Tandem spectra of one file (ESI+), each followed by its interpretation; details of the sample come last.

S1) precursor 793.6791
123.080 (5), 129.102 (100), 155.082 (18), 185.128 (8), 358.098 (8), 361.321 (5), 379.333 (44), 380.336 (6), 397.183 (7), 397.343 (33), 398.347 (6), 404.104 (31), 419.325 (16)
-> Low-mass fragments fit 155.082 C7H11N2O2+, 129.102 C6H13N2O+. No formula scored well. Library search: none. tR 472 s.

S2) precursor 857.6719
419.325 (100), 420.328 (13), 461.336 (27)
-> A weak lead: PC 40:3, C48H90NO8P, [M+NH4]+. (p = 0.57). tR 473 s.
Annotated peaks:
  419.325: C25H43N2O3+

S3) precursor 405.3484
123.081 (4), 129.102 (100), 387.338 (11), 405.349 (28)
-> Tentative composition C25H45N2O2+. (p = 0.58). tR 479 s.
Annotated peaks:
  123.081: C8H11O+
  129.102: C6H13N2O+
  387.338: C25H43N2O+ (loss of H2O)
  405.349: precursor

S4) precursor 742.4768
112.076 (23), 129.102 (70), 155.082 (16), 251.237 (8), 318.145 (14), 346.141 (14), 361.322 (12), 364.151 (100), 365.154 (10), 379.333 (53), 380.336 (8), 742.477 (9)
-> Low-mass fragments fit 155.082 C7H11N2O2+, 129.102 C6H13N2O+, 112.076 C6H10NO+. Ranked ion formulas (unconfirmed): C45H64N3O6+, score 0.13. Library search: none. tR 485 s.

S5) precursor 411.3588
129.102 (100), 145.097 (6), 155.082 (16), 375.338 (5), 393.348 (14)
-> Ion C24H47N2O3+, likely [M+H]+ of C24H46N2O3; structure open. (p = 0.84). tR 485 s.
Ranked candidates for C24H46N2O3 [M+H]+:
  CCCCCCCCCCCCCCCC(O)CC(=O)NC1CCCCNC1=O (in silico) 17%
  none of these 83%
Annotated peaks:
  129.102: C6H13N2O+
  145.097: C6H13N2O2+
  155.082: C7H11N2O2+
  375.338: C24H43N2O+ (loss of 2 H2O)
  393.348: C24H45N2O2+ (loss of H2O)

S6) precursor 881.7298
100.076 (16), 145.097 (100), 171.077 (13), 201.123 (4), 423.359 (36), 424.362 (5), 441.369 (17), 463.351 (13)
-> Tentative composition C50H97N4O8+. This ion alone may not settle the call. (p = 0.88). tR 493 s.
Annotated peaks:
  100.076: C5H10NO+
  145.097: C6H13N2O2+
  171.077: C7H11N2O3+
  201.123: C9H17N2O3+
  423.359: C25H47N2O3+
  441.369: C25H49N2O4+

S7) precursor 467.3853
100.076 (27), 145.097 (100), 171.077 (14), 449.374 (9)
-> Tentative composition C27H51N2O4+. (p = 0.81). tR 496 s.
Annotated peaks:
  100.076: C5H10NO+
  145.097: C6H13N2O2+
  171.077: C7H11N2O3+
  449.374: C27H49N2O3+ (loss of H2O)

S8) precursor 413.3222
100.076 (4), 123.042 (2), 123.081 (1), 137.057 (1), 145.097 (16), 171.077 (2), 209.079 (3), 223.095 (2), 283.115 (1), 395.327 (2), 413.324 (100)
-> Low-mass fragments fit 145.097 C6H13N2O2+, 100.076 C5H10NO+. No formula scored well. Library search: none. tR 499 s.

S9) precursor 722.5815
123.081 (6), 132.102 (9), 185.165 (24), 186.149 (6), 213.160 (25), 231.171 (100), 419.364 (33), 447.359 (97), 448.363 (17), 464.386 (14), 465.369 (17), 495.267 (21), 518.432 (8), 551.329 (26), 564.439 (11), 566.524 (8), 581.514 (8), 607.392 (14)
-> Low-mass fragments fit 132.102 C6H14NO2+, 123.081 C8H11O+. No formula scored well. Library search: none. tR 513 s.

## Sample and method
Organism: Streptomyces sp.
Mass spectrometer: Q Exactive
Method: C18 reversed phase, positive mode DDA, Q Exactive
Extract: methanol
Time: 14 days
Material: culture extract
Medium: ISP-2 agar
Dataset: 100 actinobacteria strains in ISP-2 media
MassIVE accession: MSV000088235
